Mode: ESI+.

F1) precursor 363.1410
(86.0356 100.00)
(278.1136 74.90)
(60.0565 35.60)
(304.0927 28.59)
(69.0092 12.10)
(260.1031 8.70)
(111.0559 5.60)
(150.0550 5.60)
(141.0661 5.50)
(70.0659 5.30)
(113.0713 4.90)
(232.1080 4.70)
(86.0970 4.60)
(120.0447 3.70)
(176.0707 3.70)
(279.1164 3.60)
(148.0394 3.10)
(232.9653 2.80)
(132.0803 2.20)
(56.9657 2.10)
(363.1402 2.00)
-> Fragments with one fitting formula: 141.0661 C6H9N2O2+, 111.0559 C5H7N2O+. Formula: undetermined. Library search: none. Collision energy 27.5.

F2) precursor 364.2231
(120.0810 100.00) C8H10N+
(72.0816 53.61) C4H10N+
(219.1492 30.20) C13H19N2O+
(265.1546 10.50) C14H21N2O3+ (loss of C5H9NO)
(247.1442 8.40) C14H19N2O2+
(203.0313 7.30)
(55.0551 6.50) C4H7+
(70.0659 4.40) C4H8N+
(121.0843 3.70)
(86.0972 2.30)
(167.1068 2.30)
(93.0705 2.00)
(103.0544 2.00)
(118.0866 2.00)
-> [M+H]+ of C19H29N3O4; a weak lead is Val-Phe-Val, CC(C)C(N)C(=O)NC(Cc1ccccc1)C(=O)NC(C(=O)O)C(C)C or something close to it. Estimated probability 0.52. Collision energy 27.5.
Ranked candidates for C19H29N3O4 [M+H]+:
Phe-Val-Val, CC(C)C(NC(=O)C(NC(=O)C(N)Cc1ccccc1)C(C)C)C(=O)O, p=0.30
Val-Phe-Val, CC(C)C(N)C(=O)NC(Cc1ccccc1)C(=O)NC(C(=O)O)C(C)C, p=0.05
something else, p=0.65

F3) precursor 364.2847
(364.2850 100.00) C22H38NO3+ precursor
(346.2739 50.20) C22H36NO2+ (loss of H2O)
(72.0816 30.10) C4H10N+
(81.0708 14.70) C6H9+
(79.0550 12.40) C6H7+
(98.0970 7.60) C6H12N+
(91.0549 7.50) C7H7+
(95.0860 7.50) C7H11+
(107.0860 7.20) C8H11+
(55.0187 5.70) C3H3O+
(107.0495 5.60) C7H7O+
(58.0659 5.20) C3H8N+
(67.0550 4.50) C5H7+
(97.0655 4.10) C6H9O+
(83.0498 3.60) C5H7O+
(84.0815 3.50) C5H10N+
(117.0706 3.50) C9H9+
(93.0702 3.40) C7H9+
(124.1117 3.30) C8H14N+
(347.2781 3.20)
(105.0706 3.10) C8H9+
(70.0658 2.80) C4H8N+
-> C22H38NO3+; most likely C22H37NO3 as [M+H]+. No structure assigned. Estimated probability 0.79. Collision energy 27.5.

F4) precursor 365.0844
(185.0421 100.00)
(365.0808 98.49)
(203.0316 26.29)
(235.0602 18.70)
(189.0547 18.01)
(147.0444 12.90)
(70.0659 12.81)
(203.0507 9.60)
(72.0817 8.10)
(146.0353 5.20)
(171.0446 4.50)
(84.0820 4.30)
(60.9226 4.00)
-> Mass differences fit C6H10O5 to 203.0316. Formula: undetermined. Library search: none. Collision energy 27.5.

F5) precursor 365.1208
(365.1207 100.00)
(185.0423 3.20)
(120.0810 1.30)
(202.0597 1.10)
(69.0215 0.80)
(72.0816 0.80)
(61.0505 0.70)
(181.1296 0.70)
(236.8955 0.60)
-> Fragments with one fitting formula: 120.0810 C8H10N+. Often a marker: 120.0810 (phenylalanine immonium); isomers are possible. Formula: undetermined. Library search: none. Collision energy 27.5.

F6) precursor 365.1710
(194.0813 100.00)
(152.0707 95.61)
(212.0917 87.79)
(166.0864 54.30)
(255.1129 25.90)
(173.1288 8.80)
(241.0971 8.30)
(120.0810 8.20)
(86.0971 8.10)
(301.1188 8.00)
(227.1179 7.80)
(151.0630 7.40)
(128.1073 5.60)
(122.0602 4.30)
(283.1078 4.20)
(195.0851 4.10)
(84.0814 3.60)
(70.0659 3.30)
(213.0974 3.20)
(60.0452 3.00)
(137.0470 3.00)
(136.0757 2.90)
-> Tentative formulas, best first: C18H25N2O6+, score 0.64. If right, neutral C18H24N2O6, [M+H]+. Assuming C18H25N2O6+: main product ions: 301.1188 C16H17N2O4+, 283.1078 C16H15N2O3+, 255.1129 C15H15N2O2+, 227.1179 C14H15N2O+, 212.0917 C10H14NO4+, 194.0813 C10H12NO3+, 173.1288 C8H17N2O2+, 166.0864 C9H12NO2+, 152.0707 C8H10NO2+, 128.1073 C7H14NO+, 122.0602 C7H8NO+, 120.0810 C8H10N+, 86.0971 C5H12N+. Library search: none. Collision energy 27.5.

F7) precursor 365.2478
(347.2607 100.00)
(165.0910 46.97) C10H13O2+
(57.0708 41.20) C4H9+
(105.0704 39.98) C8H9+
(95.0861 36.96) C7H11+
(119.0858 36.96) C9H11+
(93.0704 32.41) C7H9+
(157.1014 32.41) C12H13+
(107.0860 31.80) C8H11+
(91.0548 31.21) C7H7+
(81.0705 30.90) C6H9+
(95.0498 28.77) C6H7O+
(185.1327 27.27) C14H17+
(85.0654 26.96) C5H9O+
(69.0707 26.05) C5H9+
(135.0806 23.93) C9H11O+
(145.1014 23.93) C11H13+
(152.0832 23.93) C9H12O2+•
(67.0551 23.34) C5H7+
(143.0861 22.73) C11H11+
(263.2013 21.82) C17H27O2+
(79.0549 20.89) C6H7+
-> Composition C25H33O2+; not identified further. Estimated probability 1.00. Collision energy 27.5.

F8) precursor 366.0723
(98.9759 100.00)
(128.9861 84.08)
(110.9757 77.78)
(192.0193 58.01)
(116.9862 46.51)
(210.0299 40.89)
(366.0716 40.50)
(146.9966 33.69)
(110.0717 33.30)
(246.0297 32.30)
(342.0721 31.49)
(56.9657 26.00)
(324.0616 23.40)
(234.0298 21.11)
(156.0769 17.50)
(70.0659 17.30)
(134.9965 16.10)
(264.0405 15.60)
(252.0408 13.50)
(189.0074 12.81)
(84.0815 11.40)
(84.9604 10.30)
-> Mass differences fit C2H2O to 324.0616, C5H8O4 to 234.0298. Fragments with one fitting formula: 156.0769 C6H10N3O2+, 110.0717 C5H8N3+, 84.0815 C5H10N+. Often a marker: 110.0717 (histidine immonium); isomers are possible. Formula: undetermined. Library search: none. Collision energy 27.5.

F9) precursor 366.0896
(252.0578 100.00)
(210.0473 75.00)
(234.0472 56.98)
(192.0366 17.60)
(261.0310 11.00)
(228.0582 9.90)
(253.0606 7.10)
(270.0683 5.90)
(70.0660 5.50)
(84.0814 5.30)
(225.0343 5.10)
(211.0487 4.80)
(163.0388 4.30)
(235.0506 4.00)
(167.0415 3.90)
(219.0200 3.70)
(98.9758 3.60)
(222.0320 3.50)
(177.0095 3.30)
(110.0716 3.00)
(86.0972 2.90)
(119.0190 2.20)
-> Mass differences fit C5H8O4 to 234.0472. Fragments with one fitting formula: 84.0814 C5H10N+. Formula: undetermined. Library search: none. Collision energy 27.5.

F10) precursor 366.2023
(136.0757 100.00) C8H10NO+
(120.0810 85.89) C8H10N+
(221.1284 54.79) C12H17N2O2+
(207.1128 44.41) C11H15N2O2+
(72.0815 42.50) C4H10N+
(86.0970 29.71) C5H12N+
(74.0607 17.30) C3H8NO+
(84.0814 13.50) C5H10N+
(249.1234 11.20) C13H17N2O3+
(101.0714 10.90) C4H9N2O+
(233.1646 10.60) C14H21N2O+
(91.0547 9.70) C7H7+
(129.1023 9.20) C6H13N2O+
(84.0450 9.10) C4H6NO+
(119.0494 8.70) C8H7O+
(56.0503 8.60) C3H6N+
(158.0963 8.50) C11H12N+
(70.0658 8.30) C4H8N+
(235.1076 7.80) C12H15N2O3+
(173.1285 7.20) C8H17N2O2+
(201.1235 6.70) C9H17N2O3+
(55.0551 6.40) C4H7+
-> [M+H]+ of C18H27N3O5; a weak lead is Ala-Tyr-Ile, CCC(C)C(NC(=O)C(Cc1ccc(O)cc1)NC(=O)C(C)N)C(=O)O or something close to it. Estimated probability 0.52. Collision energy 27.5.

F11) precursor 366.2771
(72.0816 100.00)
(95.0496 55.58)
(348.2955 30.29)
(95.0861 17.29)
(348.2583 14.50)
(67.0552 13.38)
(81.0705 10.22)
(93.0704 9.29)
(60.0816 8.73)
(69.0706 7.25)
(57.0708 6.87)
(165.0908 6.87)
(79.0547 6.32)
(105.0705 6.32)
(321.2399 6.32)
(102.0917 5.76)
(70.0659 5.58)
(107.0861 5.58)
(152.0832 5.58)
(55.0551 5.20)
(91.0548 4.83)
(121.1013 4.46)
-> Fragments with one fitting formula: 107.0861 C8H11+, 105.0705 C8H9+, 102.0917 C5H12NO+, 95.0861 C7H11+, 95.0496 C6H7O+, 93.0704 C7H9+, 81.0705 C6H9+, 79.0547 C6H7+, 69.0706 C5H9+. Formula: undetermined. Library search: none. Collision energy 27.5.

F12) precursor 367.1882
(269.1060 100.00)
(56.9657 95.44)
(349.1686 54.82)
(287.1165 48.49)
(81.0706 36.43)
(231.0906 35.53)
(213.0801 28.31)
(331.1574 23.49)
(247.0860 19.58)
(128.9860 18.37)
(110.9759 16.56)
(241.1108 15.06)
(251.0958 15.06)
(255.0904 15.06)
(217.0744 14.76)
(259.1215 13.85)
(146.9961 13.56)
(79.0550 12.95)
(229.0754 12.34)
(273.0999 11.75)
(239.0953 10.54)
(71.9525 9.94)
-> Likely metal adduct ion. Estimated probability 0.54. Collision energy 27.5.

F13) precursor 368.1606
(136.0757 100.00) C8H10NO+
(188.0706 36.69) C11H10NO2+
(91.0548 33.50) C7H7+
(119.0494 23.21) C8H7O+
(205.0973 23.00) C11H13N2O2+
(146.0600 18.70) C9H8NO+
(207.0652 8.60) C11H11O4+
(159.0917 7.20) C10H11N2+
(368.1595 6.40) C20H22N3O4+ precursor
(110.0716 6.00) C5H8N3+
(118.0654 5.80) C8H8N+
(144.0808 5.50) C10H10N+
(130.0653 4.60) C9H8N+
(175.0389 4.40) C10H7O3+
(132.0809 4.20) C9H10N+
(137.0790 4.10)
(147.0443 3.20)
(70.0659 3.00)
(260.1068 2.90)
(189.1273 2.80)
(170.0599 2.70)
(191.0815 2.70)
-> Likely YW dipeptide, NC(Cc1ccc(O)cc1)C(=O)NC(Cc1c[nH]c2ccccc12)C(=O)O or a close isomer (C20H21N3O4, [M+H]+). Estimated probability 0.73. Collision energy 27.5.
Ranked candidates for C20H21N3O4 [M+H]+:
YW dipeptide, NC(Cc1ccc(O)cc1)C(=O)NC(Cc1c[nH]c2ccccc12)C(=O)O, p=0.73
something else, p=0.27

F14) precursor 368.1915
(189.1122 100.00) C9H17O4+
(97.1017 26.00) C7H13+
(125.0963 26.00) C8H13O+
(110.0717 23.10)
(55.0551 13.79) C4H7+
(85.0291 13.79) C4H5O2+
(207.0650 12.00)
(136.0753 9.50)
(91.0548 8.90) C7H7+
(83.0862 8.30) C6H11+
(72.0814 8.20)
(70.0660 8.10)
(69.0342 8.00) C4H5O+
(86.0969 7.90)
(120.0810 7.40)
(84.0813 6.10)
(81.0342 6.00) C5H5O+
(107.0859 6.00) C8H11+
(79.0547 5.60) C6H7+
(81.0705 5.40) C6H9+
(207.1379 5.40) C13H19O2+
(171.1015 5.30) C9H15O3+
-> Tentative composition C15H30NO9+. Estimated probability 0.62. Collision energy 27.5.
Ranked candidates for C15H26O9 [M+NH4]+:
AzAG, O=C(O)CCCCCCCC(=O)OC1OC(CO)C(O)C(O)C1O, p=0.07
OCC1OC(OCCC23CCC(CO2)C3(O)CO)C(O)C(O)C1O, p=0.04
something else, p=0.89

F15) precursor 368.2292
(110.0716 100.00) C5H8N3+
(223.1553 28.39) C11H19N4O+
(251.1503 23.40) C12H19N4O2+
(178.1339 20.70) C10H16N3+
(120.0810 12.70) C8H10N+
(86.0971 12.50) C5H12N+
(368.2304 9.20) C17H30N5O4+ precursor
(83.0611 8.70) C4H7N2+
(95.0609 6.70) C5H7N2+
(93.0453 6.30) C5H5N2+
(70.0659 5.70) C4H8N+
(138.0662 5.70) C6H8N3O+
(235.1074 5.30) C12H15N2O3+
(207.1130 4.70) C11H15N2O2+
(156.0768 4.30) C6H10N3O2+
(84.0814 2.70)
(231.1700 2.70)
(72.0815 2.60)
(60.0452 2.30)
(209.1398 2.30)
(111.0751 2.20)
(237.1345 2.20)
-> C17H30N5O4+; most likely C17H29N5O4 as [M+H]+. No structure assigned. Estimated probability 0.97. Collision energy 27.5.
Ranked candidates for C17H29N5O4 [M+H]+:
CC(C)CC(NC(=O)C(NC(=O)C(N)Cc1cnc[nH]1)C(C)C)C(=O)O, p=0.12
CCC(C)C(NC(=O)C(NC(=O)C(N)Cc1cnc[nH]1)C(C)C)C(=O)O, p=0.09
something else, p=0.79

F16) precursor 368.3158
(368.3157 100.00) C22H42NO3+ precursor
(72.0815 85.40) C4H10N+
(350.3052 19.40) C22H40NO2+ (loss of H2O)
(67.0551 13.40) C5H7+
(81.0706 8.10) C6H9+
(79.0549 7.80) C6H7+
(93.0705 7.40) C7H9+
(91.0548 6.60) C7H7+
(95.0860 6.20) C7H11+
(86.0971 4.70) C5H12N+
(70.0659 3.80) C4H8N+
(55.0551 3.30)
(332.2951 3.30)
(107.0861 3.10)
(105.0703 2.70)
(98.0972 2.40)
(58.0661 2.10)
(69.0707 2.10)
(121.1015 1.80)
(351.3075 1.80)
-> C22H42NO3+; most likely C22H41NO3 as [M+H]+. No structure assigned. Estimated probability 0.82. Collision energy 27.5.

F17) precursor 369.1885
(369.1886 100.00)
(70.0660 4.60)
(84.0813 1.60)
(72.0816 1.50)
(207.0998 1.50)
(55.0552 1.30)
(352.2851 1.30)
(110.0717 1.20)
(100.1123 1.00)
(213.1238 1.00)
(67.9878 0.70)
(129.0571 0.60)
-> Fragments with one fitting formula: 110.0717 C5H8N3+, 100.1123 C6H14N+, 84.0813 C5H10N+. Often a marker: 110.0717 (histidine immonium), 84.0813 (lysine or pipecolate immonium); isomers are possible. Formula: undetermined. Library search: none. Collision energy 27.5.

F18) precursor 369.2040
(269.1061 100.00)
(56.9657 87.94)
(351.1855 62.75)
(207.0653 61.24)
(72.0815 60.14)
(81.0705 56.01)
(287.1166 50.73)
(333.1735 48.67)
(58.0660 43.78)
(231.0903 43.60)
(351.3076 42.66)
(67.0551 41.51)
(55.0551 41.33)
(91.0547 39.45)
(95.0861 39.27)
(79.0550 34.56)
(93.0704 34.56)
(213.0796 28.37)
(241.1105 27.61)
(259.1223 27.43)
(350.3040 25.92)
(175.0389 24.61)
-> Fragments with one fitting formula: 95.0861 C7H11+, 93.0704 C7H9+, 91.0547 C7H7+, 81.0705 C6H9+. Often a marker: 91.0547 (benzyl or tropylium); isomers are possible. Formula: undetermined. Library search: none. Collision energy 27.5.

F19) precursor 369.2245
(70.0659 100.00) C4H8N+
(369.2242 52.49) C16H29N6O4+ precursor
(112.0874 20.10) C5H10N3+
(213.1235 14.40) C10H17N2O3+
(116.0709 12.50) C5H10NO2+
(157.1084 11.10) C6H13N4O+
(254.1609 10.80) C11H20N5O2+
(98.0607 8.30) C5H8NO+
(195.1127 7.30) C10H15N2O2+
(107.0495 7.10) C7H7O+
(328.0549 6.90)
(209.1401 4.40) C10H17N4O+
(351.2150 4.40) C16H27N6O3+ (loss of H2O)
(352.1984 4.20) C16H26N5O4+ (loss of NH3)
(174.0441 3.70)
(310.0444 3.30)
(60.0564 3.20)
(167.1177 3.00)
(272.1715 3.00)
(110.0716 2.70)
(126.0553 2.70)
(140.0822 2.70)
-> Likely H-arg-pro-pro-oh sulfate salt, NC(N)=NCCCC(N)C(=O)N1CCCC1C(=O)N1CCCC1C(=O)O or a close isomer (C16H28N6O4, [M+H]+). Estimated probability 0.71. Collision energy 27.5.
Ranked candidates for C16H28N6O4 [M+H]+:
H-arg-pro-pro-oh sulfate salt, NC(N)=NCCCC(N)C(=O)N1CCCC1C(=O)N1CCCC1C(=O)O, p=0.71
something else, p=0.29

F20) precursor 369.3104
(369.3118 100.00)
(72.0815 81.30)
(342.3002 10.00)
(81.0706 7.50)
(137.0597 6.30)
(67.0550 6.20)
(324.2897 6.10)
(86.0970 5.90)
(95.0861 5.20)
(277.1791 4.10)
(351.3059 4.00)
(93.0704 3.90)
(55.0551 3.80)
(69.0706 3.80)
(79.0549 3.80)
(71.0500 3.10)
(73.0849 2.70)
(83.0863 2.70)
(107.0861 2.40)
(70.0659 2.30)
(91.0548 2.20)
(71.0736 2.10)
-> Mass differences fit HCN to 342.3002. Fragments with one fitting formula: 95.0861 C7H11+, 86.0970 C5H12N+, 81.0706 C6H9+. Formula: undetermined. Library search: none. Collision energy 27.5.

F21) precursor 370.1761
(120.0810 100.00) C8H10N+
(267.1491 15.70) C17H19N2O+
(223.1078 6.20) C11H15N2O3+
(103.0546 4.20) C8H7+
(121.0843 2.90)
(114.0916 2.30)
-> Likely Phe-Gly-Phe, NC(Cc1ccccc1)C(=O)NCC(=O)NC(Cc1ccccc1)C(=O)O or a close isomer (C20H23N3O4, [M+H]+). Estimated probability 0.73. Collision energy 27.5.
Ranked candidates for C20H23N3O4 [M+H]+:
Phe-Gly-Phe, NC(Cc1ccccc1)C(=O)NCC(=O)NC(Cc1ccccc1)C(=O)O, p=0.73
something else, p=0.27

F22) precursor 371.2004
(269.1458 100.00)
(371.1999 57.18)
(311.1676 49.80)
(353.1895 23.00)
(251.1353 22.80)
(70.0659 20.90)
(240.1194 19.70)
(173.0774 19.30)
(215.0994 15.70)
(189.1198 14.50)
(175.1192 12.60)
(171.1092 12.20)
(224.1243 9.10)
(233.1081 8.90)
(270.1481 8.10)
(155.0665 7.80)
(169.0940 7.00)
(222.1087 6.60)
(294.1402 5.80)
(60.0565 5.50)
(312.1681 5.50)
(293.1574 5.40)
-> Mass differences fit H2O to 353.1895. Tentative formulas, best first: C18H31N2O4S+, score 0.12. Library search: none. Collision energy 27.5.
